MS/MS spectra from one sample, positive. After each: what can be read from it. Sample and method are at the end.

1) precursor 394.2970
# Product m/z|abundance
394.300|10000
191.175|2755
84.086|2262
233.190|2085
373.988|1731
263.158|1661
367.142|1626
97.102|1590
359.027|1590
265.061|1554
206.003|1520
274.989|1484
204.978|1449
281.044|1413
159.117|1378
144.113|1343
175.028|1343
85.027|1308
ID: Best ion formula, uncertain: C23H40NO4+. A better scan would help confirm this. Observed at 7.6 min.

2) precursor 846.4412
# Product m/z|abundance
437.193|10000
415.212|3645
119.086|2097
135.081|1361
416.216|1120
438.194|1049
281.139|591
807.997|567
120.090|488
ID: Best ion formula, uncertain: C48H64NO12+. Another ion of the same compound would help confirm this. Observed at 7.5 min.
Peak formulas, by exact mass: m/z 437.193 C33H25O+; m/z 415.212 C24H31O6+; m/z 281.139 C15H21O5+; m/z 135.081 C9H11O+; m/z 119.086 C9H11+

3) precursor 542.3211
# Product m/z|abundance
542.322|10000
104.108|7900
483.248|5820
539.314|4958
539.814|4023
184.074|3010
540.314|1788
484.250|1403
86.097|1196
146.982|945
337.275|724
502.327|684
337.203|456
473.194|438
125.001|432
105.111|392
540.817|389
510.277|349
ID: Likely the lipid LPC 18:2 (C26H50NO7P, [M+Na]+). Observed at 8.1 min.

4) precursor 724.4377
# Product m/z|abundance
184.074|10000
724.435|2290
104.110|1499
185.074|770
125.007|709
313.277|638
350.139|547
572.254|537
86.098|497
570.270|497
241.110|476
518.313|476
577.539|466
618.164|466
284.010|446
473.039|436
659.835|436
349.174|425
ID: Ranked ion formulas (unconfirmed): C35H67NO12P+, score 0.65. The first would be C35H66NO12P as [M+H]+. If C35H67NO12P+: fragments: 570.270 C24H45NO12P+, 518.313 C22H49NO10P+, 313.277 C19H37O3+, 184.074 C5H15NO4P+. Observed at 8.2 min.

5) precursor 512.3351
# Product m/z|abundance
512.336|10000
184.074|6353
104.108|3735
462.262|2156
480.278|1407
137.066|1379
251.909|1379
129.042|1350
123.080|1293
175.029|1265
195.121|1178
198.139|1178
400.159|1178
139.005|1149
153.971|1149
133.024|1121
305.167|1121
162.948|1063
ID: The ion is C24H51NO8P+. A better scan would help confirm this. Observed at 7.8 min.

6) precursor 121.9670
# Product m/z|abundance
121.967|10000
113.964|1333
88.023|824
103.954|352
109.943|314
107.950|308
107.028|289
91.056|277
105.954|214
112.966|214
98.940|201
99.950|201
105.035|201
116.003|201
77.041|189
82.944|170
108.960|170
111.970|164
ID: Reads as inorganic or metal-containing ion. Observed at 8.1 min.

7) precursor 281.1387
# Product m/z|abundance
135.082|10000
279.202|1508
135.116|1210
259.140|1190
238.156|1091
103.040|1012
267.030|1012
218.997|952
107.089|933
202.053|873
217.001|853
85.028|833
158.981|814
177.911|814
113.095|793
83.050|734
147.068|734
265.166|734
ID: The ion is C15H21O5+. A better scan would help confirm this. Much of the strong signal is not assigned to this ion. Observed at 7.4 min.

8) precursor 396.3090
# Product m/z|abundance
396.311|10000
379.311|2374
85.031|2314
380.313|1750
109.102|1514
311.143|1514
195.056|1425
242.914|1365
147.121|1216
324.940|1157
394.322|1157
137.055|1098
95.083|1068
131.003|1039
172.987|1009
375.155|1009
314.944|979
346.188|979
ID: Best ion formula, uncertain: C23H42NO4+. A better scan would help confirm this. Observed at 7.9 min.

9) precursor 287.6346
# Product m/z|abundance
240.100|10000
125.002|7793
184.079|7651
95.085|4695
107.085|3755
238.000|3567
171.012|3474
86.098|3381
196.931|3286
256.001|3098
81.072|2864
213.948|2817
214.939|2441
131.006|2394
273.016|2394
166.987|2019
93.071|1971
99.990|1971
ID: Unassigned. Observed at 8.0 min.

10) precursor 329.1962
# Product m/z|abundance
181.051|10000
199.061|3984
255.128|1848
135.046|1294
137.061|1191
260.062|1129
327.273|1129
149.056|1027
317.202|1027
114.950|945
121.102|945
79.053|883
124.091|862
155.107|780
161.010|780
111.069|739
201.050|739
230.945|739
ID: Ion C17H29O6+, likely [M+H]+ of C17H28O6; structure open. Observed at 7.9 min.
Possible structures for C17H28O6 [M+H]+ (probability): CC(C)(C)OC(=O)C1CCC(C(=O)OC(C)(C)C)C(C(=O)O)C1: 0.09; C=C(CCCC(C(=O)OC(C)(C)C)C(=O)OC(C)(C)C)C(=O)O: 0.06; COC1(OC)CC2(C1)CC(C(=O)OC(C)C)(C(=O)OC(C)C)C2: 0.05; CC(C)(C)OC(=O)C1CCC(C(=O)O)CC1C(=O)OC(C)(C)C: 0.05; CC(C)(C)OC(=O)C1CCCC(C(=O)OC(C)(C)C)C1C(=O)O: 0.05; not listed: 0.70
Peak formulas, by exact mass: m/z 199.061 C9H11O5+ loss of C8H18O; m/z 181.051 C9H9O4+ loss of C8H20O2; m/z 161.010 C5H5O6+ loss of C12H24; m/z 155.107 C9H15O2+ loss of C8H14O4; m/z 137.061 C8H9O2+ loss of C9H20O4; m/z 135.046 C8H7O2+ loss of C9H22O4; m/z 121.102 C9H13+

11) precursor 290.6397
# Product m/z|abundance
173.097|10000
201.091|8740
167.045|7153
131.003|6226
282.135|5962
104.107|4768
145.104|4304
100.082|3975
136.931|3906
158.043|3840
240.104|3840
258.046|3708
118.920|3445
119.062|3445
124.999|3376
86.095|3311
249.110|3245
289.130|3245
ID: Unknown. Observed at 7.8 min.

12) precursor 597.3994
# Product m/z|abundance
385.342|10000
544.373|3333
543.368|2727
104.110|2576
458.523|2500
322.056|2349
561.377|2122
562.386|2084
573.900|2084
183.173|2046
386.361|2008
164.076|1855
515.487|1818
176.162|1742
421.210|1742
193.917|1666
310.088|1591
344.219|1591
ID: The ion is C33H57O9+. A better scan would help confirm this. Much of the strong signal is not assigned to this ion. Observed at 7.9 min.

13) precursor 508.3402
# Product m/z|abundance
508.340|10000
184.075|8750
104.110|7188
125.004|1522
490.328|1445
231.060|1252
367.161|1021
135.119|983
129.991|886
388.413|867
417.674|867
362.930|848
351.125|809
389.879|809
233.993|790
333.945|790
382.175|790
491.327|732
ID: Likely the lipid LPC 17:1 (C25H50NO7P, [M+H]+). Observed at 8.2 min.

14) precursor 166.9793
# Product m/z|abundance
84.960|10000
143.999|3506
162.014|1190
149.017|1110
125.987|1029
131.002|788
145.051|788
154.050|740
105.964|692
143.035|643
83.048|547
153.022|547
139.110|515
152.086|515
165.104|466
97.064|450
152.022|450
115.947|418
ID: Probably not a sample metabolite as such: iron adduct ion, FeC6H7O2+. Observed at 7.9 min.

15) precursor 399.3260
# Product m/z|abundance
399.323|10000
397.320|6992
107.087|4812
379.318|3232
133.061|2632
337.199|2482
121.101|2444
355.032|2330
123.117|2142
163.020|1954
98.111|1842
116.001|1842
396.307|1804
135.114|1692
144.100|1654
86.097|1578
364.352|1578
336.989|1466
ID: Unassigned. Observed at 7.8 min.

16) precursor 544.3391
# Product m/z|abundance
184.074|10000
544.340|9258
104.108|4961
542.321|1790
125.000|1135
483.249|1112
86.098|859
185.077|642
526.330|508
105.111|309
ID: Likely the lipid LPC 20:4 (C28H50NO7P, [M+H]+). Observed at 8.1 min.
Peak formulas, by exact mass: m/z 544.340 precursor; m/z 526.330 C28H49NO6P+ loss of H2O; m/z 184.074 C5H15NO4P+; m/z 125.000 C2H6O4P+; m/z 104.108 C5H14NO+; m/z 86.098 C5H12N+

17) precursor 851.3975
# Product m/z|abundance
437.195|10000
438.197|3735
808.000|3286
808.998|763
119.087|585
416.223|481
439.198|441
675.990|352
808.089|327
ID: Best ion formula, uncertain: C48H60NaO12+. Observed at 7.5 min.

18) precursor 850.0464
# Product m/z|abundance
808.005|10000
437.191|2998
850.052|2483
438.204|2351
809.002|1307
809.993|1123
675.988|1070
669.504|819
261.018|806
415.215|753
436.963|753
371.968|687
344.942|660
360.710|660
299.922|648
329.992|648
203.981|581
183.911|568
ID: Precursor loses C3H6 to 808.005. Observed at 7.5 min.

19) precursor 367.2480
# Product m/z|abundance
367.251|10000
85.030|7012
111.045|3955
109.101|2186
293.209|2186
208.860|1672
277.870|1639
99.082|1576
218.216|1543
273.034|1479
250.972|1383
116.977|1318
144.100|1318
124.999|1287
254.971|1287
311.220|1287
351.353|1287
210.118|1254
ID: Best ion formula, uncertain: C21H35O5+. Much of the strong signal is not assigned to this ion. Observed at 7.6 min.

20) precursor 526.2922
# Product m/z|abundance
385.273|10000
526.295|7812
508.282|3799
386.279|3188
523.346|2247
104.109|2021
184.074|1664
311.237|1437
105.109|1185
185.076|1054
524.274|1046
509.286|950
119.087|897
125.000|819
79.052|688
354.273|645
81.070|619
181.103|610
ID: Best ion formula, uncertain: C27H45NO7P+. Observed at 8.1 min.

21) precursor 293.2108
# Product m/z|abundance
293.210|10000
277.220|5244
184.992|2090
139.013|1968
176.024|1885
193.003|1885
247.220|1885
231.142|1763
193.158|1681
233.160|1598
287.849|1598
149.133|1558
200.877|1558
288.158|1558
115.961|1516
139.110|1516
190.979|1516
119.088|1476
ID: Unassigned. Observed at 7.9 min.

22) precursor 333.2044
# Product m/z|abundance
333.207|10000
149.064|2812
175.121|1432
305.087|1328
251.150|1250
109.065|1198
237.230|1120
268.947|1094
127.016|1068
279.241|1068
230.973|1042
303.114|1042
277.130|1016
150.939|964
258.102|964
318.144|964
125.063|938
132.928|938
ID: No annotation. Observed at 7.8 min.

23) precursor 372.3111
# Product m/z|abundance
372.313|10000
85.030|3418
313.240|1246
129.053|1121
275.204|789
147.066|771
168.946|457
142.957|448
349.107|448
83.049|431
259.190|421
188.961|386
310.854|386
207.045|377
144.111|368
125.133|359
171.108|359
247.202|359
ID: Best ion formula, uncertain: C21H42NO4+. Observed at 8.0 min.

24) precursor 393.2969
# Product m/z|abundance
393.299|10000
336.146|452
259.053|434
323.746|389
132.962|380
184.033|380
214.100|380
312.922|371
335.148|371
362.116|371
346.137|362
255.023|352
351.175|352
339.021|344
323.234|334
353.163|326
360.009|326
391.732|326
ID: Best ion formula, uncertain: C22H42NaO4+. Another ion of the same compound would help confirm this. Observed at 7.9 min.

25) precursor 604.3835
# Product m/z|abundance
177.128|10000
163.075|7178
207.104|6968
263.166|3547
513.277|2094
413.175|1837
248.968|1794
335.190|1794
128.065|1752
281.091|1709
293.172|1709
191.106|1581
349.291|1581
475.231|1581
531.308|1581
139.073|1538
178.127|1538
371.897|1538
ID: [M+NH4]+ of C34H50O8; best candidate, uncertain: Cc1cc(CCC(=O)OCCOCCOCCOC(=O)CCc2cc(C)c(O)c(C(C)(C)C)c2)cc(C(C)(C)C)c1O. Observed at 7.4 min.

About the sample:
Source: Mus musculus
Mass spectrometer: maXis 4G
Preparation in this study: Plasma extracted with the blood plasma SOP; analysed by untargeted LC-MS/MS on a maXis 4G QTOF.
Group: germ-free mouse
Title: Nobel twin study blood plasma
